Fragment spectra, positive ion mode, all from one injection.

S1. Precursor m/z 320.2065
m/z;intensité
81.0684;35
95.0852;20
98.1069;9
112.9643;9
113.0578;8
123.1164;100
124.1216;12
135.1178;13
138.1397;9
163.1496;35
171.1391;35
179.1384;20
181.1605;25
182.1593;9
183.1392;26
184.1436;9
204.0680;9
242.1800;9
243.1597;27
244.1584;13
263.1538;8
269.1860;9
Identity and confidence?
Tentative composition C15H30NO6+. This scan alone may not settle the call. Observed at 3.4 min.

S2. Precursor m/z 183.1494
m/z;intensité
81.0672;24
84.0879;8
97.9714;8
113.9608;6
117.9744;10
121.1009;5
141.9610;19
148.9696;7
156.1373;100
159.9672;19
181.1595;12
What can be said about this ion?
Formula candidates: C10H19N2O+ (score 0.16, explains 28%). Precursor loses HCN to 156.1373. By mass alone: 121.1009 C9H13+. Observed at 3.4 min.

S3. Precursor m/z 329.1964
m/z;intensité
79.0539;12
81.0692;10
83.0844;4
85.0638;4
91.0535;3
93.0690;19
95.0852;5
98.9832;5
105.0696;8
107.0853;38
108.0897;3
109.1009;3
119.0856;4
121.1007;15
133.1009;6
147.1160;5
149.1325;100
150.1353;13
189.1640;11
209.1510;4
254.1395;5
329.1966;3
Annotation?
Likely formula C17H28O6 ([M+H]+, ion C17H29O6+). Likely class: Carboxylic acids and derivatives. Observed at 3.5 min.
Peak assignments: 329.1966 = C17H29O6+ (precursor); 189.1640 = C14H21+ (loss of C3H8O6); 149.1325 = C11H17+ (loss of C6H12O6); 147.1160 = C11H15+ (loss of C6H14O6); 133.1009 = C10H13+ (loss of C7H16O6); 121.1007 = C9H13+; 119.0856 = C9H11+; 107.0853 = C8H11+; 105.0696 = C8H9+; 95.0852 = C7H11+; 93.0690 = C7H9+; 85.0638 = C5H9O+; 81.0692 = C6H9+; 79.0539 = C6H7+

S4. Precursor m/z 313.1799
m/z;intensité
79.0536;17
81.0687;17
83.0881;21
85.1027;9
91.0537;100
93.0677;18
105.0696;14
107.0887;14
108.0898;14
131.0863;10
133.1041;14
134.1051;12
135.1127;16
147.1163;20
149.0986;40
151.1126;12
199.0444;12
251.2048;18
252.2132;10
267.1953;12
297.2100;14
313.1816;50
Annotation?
Tentative composition C20H25O3+. Observed at 3.5 min.

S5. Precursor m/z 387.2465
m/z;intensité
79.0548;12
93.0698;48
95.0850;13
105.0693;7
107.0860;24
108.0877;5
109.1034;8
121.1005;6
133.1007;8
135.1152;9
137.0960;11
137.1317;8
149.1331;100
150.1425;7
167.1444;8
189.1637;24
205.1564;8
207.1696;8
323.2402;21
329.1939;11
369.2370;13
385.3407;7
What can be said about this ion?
Formula candidates: C23H35N2OS+ (score 0.12, explains 74%). By mass alone: 149.1331 C11H17+, 137.1317 C10H17+, 133.1007 C10H13+, 121.1005 C9H13+, 107.0860 C8H11+, 105.0693 C8H9+, 95.0850 C7H11+, 93.0698 C7H9+, 79.0548 C6H7+. Observed at 3.5 min.

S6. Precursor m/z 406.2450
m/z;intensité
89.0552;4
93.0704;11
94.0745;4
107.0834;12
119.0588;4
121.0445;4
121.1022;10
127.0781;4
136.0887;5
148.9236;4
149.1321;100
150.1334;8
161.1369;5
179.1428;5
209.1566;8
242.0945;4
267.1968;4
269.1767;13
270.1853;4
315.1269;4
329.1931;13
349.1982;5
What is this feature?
Likely formula C19H32O8 ([M+NH4]+, ion C19H36NO8+). Observed at 3.5 min.
Peak assignments: 270.1853 = C18H24NO+ (loss of CH12O7); 269.1767 = C18H23NO+•; 179.1428 = C12H19O+; 149.1321 = C11H17+; 93.0704 = C7H9+

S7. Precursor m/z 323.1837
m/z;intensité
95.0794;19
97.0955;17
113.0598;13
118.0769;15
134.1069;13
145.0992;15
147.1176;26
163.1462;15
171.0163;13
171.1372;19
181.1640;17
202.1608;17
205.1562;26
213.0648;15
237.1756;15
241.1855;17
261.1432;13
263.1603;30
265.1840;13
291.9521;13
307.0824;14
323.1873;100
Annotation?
Precursor loses C2H4O2 to 263.1603. By mass alone: 147.1176 C11H15+, 113.0598 C6H9O2+. Observed at 3.6 min.

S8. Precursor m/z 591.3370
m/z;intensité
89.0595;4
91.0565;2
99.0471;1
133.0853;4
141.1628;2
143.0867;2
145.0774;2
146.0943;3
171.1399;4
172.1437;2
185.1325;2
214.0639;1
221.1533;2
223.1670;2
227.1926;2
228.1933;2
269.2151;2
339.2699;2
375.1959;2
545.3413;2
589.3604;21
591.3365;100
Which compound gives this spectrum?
By mass alone: 141.1628 C10H21+, 89.0595 C4H9O2+. Observed at 3.6 min.

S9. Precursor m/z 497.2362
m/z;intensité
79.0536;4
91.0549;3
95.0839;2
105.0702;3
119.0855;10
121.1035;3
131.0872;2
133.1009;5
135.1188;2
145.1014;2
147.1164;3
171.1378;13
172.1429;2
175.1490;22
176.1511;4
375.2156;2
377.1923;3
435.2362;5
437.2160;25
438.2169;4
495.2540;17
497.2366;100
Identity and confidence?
Tentative composition C23H38NaO10+. Observed at 3.6 min.
Peak assignments: 497.2366 = C23H38NaO10+ (precursor); 435.2362 = C22H36NaO7+ (loss of CH2O3); 377.1923 = C19H30NaO6+ (loss of C4H8O4); 171.1378 = C10H19O2+; 147.1164 = C11H15+; 145.1014 = C11H13+; 133.1009 = C10H13+; 119.0855 = C9H11+; 105.0702 = C8H9+; 91.0549 = C7H7+; 79.0536 = C6H7+

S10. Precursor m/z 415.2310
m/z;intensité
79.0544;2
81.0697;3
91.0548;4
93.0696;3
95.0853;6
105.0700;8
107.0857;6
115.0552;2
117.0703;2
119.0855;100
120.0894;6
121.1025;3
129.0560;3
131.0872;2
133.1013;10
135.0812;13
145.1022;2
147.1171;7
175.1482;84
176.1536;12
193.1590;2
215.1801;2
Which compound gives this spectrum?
Likely formula C21H34O8 ([M+H]+, ion C21H35O8+). Observed at 3.7 min.
Structure candidates for C21H34O8 [M+H]+, most likely first: CC(=O)OC(C)C=CC1=C(C)CC(OC2OC(CO)C(O)C(O)C2O)CC1(C)C (in silico) 11%; not listed 89%
Peak assignments: 175.1482 = C13H19+; 147.1171 = C11H15+; 135.0812 = C9H11O+; 133.1013 = C10H13+; 119.0855 = C9H11+; 107.0857 = C8H11+; 105.0700 = C8H9+; 95.0853 = C7H11+

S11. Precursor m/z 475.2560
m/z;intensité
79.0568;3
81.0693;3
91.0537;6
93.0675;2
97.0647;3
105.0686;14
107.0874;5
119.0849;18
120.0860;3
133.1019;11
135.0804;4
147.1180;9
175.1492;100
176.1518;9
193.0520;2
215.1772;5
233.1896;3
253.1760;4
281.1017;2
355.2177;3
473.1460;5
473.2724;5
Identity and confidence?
Tentative composition C23H39O10+. This scan alone may not settle the call. Observed at 3.7 min.

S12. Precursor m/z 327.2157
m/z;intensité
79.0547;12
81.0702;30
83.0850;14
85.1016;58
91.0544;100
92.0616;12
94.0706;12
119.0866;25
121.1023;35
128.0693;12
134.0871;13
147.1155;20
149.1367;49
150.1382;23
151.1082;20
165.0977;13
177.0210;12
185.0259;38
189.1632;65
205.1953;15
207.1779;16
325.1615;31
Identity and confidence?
Tentative composition C18H31O5+. This scan alone may not settle the call. Observed at 3.7 min.

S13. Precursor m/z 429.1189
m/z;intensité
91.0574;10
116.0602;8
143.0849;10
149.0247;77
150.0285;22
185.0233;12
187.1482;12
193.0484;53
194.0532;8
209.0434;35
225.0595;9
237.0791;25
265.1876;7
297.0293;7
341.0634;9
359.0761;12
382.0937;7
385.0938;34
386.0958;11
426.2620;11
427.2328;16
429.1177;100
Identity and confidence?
Tentative composition C22H21O9+. Observed at 3.7 min.

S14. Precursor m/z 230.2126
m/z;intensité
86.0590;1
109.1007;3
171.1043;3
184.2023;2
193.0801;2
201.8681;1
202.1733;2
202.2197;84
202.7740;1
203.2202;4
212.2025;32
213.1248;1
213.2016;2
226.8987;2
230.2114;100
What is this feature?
Composition C13H28NO2+; not identified further. This scan alone may not settle the call. Observed at 3.7 min.

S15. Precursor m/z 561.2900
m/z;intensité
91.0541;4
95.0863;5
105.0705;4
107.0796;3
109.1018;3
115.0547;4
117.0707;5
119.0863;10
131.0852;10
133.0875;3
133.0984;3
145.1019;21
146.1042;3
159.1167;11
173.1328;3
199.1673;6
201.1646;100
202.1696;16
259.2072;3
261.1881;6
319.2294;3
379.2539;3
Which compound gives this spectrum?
By mass alone: 159.1167 C12H15+, 145.1019 C11H13+, 131.0852 C10H11+, 119.0863 C9H11+, 117.0707 C9H9+. Observed at 3.8 min.

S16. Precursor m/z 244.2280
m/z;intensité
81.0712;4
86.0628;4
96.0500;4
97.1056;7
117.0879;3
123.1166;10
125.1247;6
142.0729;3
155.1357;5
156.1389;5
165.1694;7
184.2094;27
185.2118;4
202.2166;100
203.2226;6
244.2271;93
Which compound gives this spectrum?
Tentative composition C14H30NO2+. This scan alone may not settle the call. Observed at 3.8 min.
Peak assignments: 244.2271 = C14H30NO2+ (precursor); 202.2166 = C12H28NO+ (loss of C2H2O); 156.1389 = C9H18NO+ (loss of C5H12O); 123.1166 = C9H15+ (loss of C5H15NO2)

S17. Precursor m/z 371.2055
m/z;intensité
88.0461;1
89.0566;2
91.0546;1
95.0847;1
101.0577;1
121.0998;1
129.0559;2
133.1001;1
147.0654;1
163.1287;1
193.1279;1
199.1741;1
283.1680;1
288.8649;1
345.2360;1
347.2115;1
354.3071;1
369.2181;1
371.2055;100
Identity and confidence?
Tentative composition C17H32NaO7+. This ion alone may not settle the call. Observed at 3.8 min.

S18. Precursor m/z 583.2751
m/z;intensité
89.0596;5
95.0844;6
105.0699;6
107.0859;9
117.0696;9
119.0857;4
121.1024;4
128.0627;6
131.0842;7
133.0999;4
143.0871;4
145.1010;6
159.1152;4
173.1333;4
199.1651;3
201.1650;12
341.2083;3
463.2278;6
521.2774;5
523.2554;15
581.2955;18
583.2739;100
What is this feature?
Tentative composition C27H44NaO12+. This scan alone may not settle the call. Observed at 3.8 min.
Peak assignments: 583.2739 = C27H44NaO12+ (precursor); 523.2554 = C27H39O10+ (loss of H5NaO2); 463.2278 = C23H36NaO8+ (loss of C4H8O4); 341.2083 = C20H30NaO3+; 173.1333 = C13H17+; 145.1010 = C11H13+; 128.0627 = C10H8+•; 119.0857 = C9H11+; 117.0696 = C9H9+; 107.0859 = C8H11+; 105.0699 = C8H9+; 89.0596 = C4H9O2+

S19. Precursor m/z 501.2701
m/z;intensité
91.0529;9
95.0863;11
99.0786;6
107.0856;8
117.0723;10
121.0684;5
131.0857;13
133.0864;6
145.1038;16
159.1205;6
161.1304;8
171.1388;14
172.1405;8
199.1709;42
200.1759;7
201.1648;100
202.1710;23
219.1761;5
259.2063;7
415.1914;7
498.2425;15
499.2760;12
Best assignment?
Tentative composition C25H41O10+. Observed at 3.8 min.

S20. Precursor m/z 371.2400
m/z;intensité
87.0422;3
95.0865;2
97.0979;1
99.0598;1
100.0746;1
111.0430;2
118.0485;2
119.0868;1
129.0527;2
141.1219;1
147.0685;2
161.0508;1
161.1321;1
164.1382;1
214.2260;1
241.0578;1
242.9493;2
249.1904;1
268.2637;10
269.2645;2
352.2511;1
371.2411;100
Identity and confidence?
Tentative composition C18H36NaO6+. This ion alone may not settle the call. Observed at 4.0 min.

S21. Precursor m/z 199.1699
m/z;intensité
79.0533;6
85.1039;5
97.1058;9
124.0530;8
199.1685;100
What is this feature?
Likely formula C12H22O2 ([M+H]+, ion C12H23O2+). Observed at 4.0 min.

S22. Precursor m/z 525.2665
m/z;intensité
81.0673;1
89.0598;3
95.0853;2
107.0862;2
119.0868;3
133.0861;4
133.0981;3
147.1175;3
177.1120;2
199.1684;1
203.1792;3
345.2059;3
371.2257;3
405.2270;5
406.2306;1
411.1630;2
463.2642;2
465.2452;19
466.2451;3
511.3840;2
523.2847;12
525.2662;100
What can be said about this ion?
Tentative composition C25H42NaO10+. This scan alone may not settle the call. Observed at 4.0 min.
Peak assignments: 525.2662 = C25H42NaO10+ (precursor); 465.2452 = C23H38NaO8+ (loss of C2H4O2); 463.2642 = C24H40NaO7+ (loss of CH2O3); 411.1630 = C18H28NaO9+ (loss of C7H14O); 405.2270 = C23H33O6+ (loss of C2H9NaO4); 371.2257 = C16H35O9+ (loss of C9H7NaO); 203.1792 = C15H23+; 199.1684 = C12H23O2+; 177.1120 = C8H17O4+; 147.1175 = C11H15+; 133.0861 = C6H13O3+; 107.0862 = C8H11+; 95.0853 = C7H11+; 89.0598 = C4H9O2+

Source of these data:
Source: Homo sapiens
MS platform: maXis
This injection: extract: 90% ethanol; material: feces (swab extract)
Project: AMG 500 09202016
